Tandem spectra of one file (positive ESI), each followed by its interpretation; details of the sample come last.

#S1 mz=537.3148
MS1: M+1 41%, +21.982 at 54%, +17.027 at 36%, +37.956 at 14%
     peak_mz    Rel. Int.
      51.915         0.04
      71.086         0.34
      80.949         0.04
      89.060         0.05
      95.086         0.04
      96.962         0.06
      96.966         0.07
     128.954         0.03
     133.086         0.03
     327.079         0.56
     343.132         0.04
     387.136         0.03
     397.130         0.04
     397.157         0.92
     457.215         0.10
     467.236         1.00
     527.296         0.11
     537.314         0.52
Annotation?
Ion C33H46O4P+, likely [M+H]+ of C33H45O4P; structure open. Estimated probability 0.78. Observed at 7.5 min. Energy setting: 27.5.
Candidates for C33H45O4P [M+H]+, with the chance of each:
  tris[4-(2-methylbutan-2-yl)phenyl] phosphate, CCC(C)(C)c1ccc(OP(=O)(Oc2ccc(C(C)(C)CC)cc2)Oc2ccc(C(C)(C)CC)cc2)cc1 49%
  tris[2-(2-methylbutan-2-yl)phenyl] phosphate, CCC(C)(C)c1ccccc1OP(=O)(Oc1ccccc1C(C)(C)CC)Oc1ccccc1C(C)(C)CC 5%
  none of these 46%
Peak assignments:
  71.086 C5H11+
  327.079 C18H16O4P+
  397.157 C23H26O4P+ (loss of C10H20)
  467.236 C28H36O4P+ (loss of C5H10)
  537.314 C33H46O4P+ (precursor)

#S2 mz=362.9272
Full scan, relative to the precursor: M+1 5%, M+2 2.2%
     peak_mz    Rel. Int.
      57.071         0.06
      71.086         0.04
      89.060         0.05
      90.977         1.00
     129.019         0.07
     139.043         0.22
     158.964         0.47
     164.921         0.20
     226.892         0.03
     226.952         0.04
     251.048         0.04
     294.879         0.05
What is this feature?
Reads as salt cluster ion (C5H5O10Na6+). Estimated probability 0.94. Observed at 7.8 min. Energy setting: 27.5.

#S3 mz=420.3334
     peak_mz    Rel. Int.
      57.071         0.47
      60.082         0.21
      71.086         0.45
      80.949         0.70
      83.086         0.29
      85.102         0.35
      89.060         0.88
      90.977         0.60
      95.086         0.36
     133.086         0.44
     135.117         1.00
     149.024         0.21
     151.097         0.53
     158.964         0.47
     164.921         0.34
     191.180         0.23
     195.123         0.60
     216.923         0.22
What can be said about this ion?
Ion formula probably C22H46NO6+. Estimated probability 0.62. The spectrum may be mixed. Observed at 7.4 min. Energy setting: 27.5.
Peak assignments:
  57.071 C4H9+
  71.086 C5H11+
  83.086 C6H11+
  85.102 C6H13+
  95.086 C7H11+
  135.117 C10H15+
  151.097 C6H15O4+
  191.180 C14H23+
  195.123 C8H19O5+

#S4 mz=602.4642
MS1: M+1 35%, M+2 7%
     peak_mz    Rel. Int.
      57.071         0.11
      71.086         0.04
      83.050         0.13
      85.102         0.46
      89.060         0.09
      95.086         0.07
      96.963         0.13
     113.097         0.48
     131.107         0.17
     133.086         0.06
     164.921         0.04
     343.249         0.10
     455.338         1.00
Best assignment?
Tentatively CCCCCCC(=O)OCC(COC(=O)CCCCCC)(COC(=O)CCCCCC)COC(=O)CCCCCC or a related isomer (C33H60O8, [M+NH4]+). Class: Carboxylic acids and derivatives. Estimated probability 0.52. Observed at 7.2 min. Energy setting: 27.5.
Candidates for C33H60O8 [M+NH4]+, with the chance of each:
  CCCCCCC(=O)OCC(COC(=O)CCCCCC)(COC(=O)CCCCCC)COC(=O)CCCCCC 41%
  CC(C)CCCC(=O)OCC(COC(=O)CCCC(C)C)(COC(=O)CCCC(C)C)COC(=O)CCCC(C)C 9%
  1,1,1-tri(heptanoyloxy)pentan-2-yl heptanoate, CCCCCCC(=O)OC(CCC)C(OC(=O)CCCCCC)(OC(=O)CCCCCC)OC(=O)CCCCCC 5%
  CC(C)(C)CCC(=O)OCC(COC(=O)CCC(C)(C)C)(COC(=O)CCC(C)(C)C)COC(=O)CCC(C)(C)C 4%
  none of these 41%
Peak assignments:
  57.071 C4H9+
  83.050 C5H7O+
  85.102 C6H13+
  95.086 C7H11+
  113.097 C7H13O+
  131.107 C7H15O2+
  343.249 C19H35O5+
  455.338 C26H47O6+ (loss of C7H17NO2)

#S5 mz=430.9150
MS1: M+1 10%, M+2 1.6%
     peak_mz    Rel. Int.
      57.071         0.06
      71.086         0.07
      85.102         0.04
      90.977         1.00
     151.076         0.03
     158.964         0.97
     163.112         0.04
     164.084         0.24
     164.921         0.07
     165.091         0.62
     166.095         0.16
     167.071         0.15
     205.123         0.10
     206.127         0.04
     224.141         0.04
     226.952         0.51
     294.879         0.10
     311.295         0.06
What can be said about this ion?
Reads as salt cluster ion (C6O6F9Na4+). Estimated probability 0.85. Observed at 7.7 min. Energy setting: 27.5.

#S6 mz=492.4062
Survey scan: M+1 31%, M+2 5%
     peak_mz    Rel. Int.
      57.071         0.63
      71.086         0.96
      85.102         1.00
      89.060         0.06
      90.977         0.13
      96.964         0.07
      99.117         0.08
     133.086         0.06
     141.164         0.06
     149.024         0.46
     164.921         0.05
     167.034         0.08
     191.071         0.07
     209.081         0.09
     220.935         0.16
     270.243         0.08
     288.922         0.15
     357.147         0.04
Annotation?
Ion C30H54NO4+, likely [M+NH4]+ of C30H50O4; structure open. Class: Benzene and substituted derivatives. Estimated probability 0.72. Observed at 7.4 min. Energy setting: 27.5.
Peak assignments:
  57.071 C4H9+
  71.086 C5H11+
  85.102 C6H13+
  99.117 C7H15+
  141.164 C10H21+
  149.024 C8H5O3+
  167.034 C8H7O4+
  191.071 C11H11O3+
  209.081 C11H13O4+
  270.243 C16H32NO2+

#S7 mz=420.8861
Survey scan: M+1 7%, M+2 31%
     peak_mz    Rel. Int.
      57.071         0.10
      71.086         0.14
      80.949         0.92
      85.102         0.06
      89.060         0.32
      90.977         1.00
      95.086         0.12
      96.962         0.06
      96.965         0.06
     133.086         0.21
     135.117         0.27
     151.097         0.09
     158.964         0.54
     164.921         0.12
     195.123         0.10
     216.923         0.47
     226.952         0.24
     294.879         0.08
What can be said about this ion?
Likely inorganic or metal-containing ion. Estimated probability 0.80. Observed at 7.6 min. Energy setting: 27.5.

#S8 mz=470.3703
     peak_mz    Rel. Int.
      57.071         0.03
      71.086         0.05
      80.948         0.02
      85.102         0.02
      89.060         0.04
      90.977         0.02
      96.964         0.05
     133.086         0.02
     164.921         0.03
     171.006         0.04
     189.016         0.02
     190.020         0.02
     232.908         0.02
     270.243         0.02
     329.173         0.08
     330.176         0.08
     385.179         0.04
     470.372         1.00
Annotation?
Low-mass fragments fit 133.086 C6H13O3+, 89.060 C4H9O2+, 85.102 C6H13+. The spectrum may be mixed. Observed at 7.6 min. Energy setting: 27.5.

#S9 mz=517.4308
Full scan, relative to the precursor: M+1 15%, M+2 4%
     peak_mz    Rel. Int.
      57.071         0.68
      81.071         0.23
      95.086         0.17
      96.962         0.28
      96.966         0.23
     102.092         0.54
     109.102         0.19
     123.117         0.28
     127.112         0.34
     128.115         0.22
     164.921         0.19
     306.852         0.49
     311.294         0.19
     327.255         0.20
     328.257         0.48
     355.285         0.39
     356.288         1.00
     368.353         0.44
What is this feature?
Composition C29H58NO6+; not identified further. Class: Glycerolipids. What was isolated is the M+1 isotope of that ion. Estimated probability 0.98. Observed at 7.2 min. Energy setting: 27.5.

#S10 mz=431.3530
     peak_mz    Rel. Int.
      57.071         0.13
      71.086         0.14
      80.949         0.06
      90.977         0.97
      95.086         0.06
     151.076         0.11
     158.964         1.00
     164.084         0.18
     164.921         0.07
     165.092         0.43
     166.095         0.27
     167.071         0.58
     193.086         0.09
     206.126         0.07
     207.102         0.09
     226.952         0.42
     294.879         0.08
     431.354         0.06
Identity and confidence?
Ion formula probably C28H47O3+. Some main peaks are unassigned, so the spectrum may be mixed. The spectrum may be mixed. Observed at 7.6 min. Energy setting: 27.5.

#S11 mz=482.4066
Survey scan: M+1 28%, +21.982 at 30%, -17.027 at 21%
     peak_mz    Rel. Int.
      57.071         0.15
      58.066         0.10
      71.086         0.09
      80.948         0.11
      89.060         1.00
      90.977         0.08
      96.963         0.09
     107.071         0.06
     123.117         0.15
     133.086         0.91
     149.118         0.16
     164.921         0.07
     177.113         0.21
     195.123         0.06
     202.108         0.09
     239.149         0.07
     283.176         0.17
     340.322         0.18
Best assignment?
Ion C25H56NO7+, likely [M+NH4]+ of C25H52O7; structure open. Class: Organooxygen compounds. Estimated probability 0.85. Observed at 7.3 min. Energy setting: 27.5.
Candidates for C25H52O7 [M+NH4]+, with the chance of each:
  CCCCCCCCCCCCCOCCOCCOCCOCCOCCOCCO 14%
  CCCCCCCCCCCC(C)OCCOCCOCCOCCOCCOCCO (in silico) 8%
  none of these 78%
Peak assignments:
  57.071 C4H9+
  71.086 C5H11+
  107.071 C4H11O3+
  123.117 C9H15+
  149.118 C7H17O3+
  195.123 C8H19O5+
  202.108 C9H16NO4+
  239.149 C10H23O6+
  283.176 C12H27O7+ (loss of C13H29N)

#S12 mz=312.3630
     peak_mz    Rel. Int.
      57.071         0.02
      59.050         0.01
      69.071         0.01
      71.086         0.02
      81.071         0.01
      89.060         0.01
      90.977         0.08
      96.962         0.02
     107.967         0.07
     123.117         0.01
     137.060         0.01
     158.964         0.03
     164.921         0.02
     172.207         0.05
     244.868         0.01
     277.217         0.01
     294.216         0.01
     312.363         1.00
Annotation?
Ion formula probably C21H46N+. This spectrum alone may not be enough to confirm it. The spectrum may be mixed. Observed at 7.6 min. Energy setting: 27.5.

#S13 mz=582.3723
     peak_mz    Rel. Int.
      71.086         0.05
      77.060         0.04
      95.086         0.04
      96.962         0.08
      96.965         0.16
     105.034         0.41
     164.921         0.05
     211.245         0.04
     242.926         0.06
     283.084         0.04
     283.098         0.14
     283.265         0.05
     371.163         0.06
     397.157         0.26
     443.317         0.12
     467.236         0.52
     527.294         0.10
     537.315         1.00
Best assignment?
Neutral losses: C2H7N to 537.315. Observed at 7.5 min. Energy setting: 27.5.

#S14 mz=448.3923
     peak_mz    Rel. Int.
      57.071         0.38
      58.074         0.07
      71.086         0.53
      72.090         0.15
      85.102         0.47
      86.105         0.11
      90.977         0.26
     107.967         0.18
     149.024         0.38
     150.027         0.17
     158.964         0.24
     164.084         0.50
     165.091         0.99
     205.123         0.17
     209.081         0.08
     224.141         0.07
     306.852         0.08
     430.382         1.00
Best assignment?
Neutral losses: H2O to 430.382. Low-mass fragments fit 85.102 C6H13+. The spectrum may be mixed. Observed at 7.6 min. Energy setting: 27.5.

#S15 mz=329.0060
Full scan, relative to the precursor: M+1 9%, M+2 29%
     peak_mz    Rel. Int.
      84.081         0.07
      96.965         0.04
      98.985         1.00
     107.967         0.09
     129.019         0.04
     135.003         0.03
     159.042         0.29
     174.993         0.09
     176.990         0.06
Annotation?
Ion formula probably C9H19Cl3O4P+. What was isolated is the M+2 isotope of that ion. Observed at 7.4 min. Energy setting: 27.5.

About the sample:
Organism: Homo sapiens
Acquired on: Thermo Q Exactive Orbitrap
Clinical group: healthy
Material: adipose tissue
Extract: acetonitrile phase (polar lipids)
Sample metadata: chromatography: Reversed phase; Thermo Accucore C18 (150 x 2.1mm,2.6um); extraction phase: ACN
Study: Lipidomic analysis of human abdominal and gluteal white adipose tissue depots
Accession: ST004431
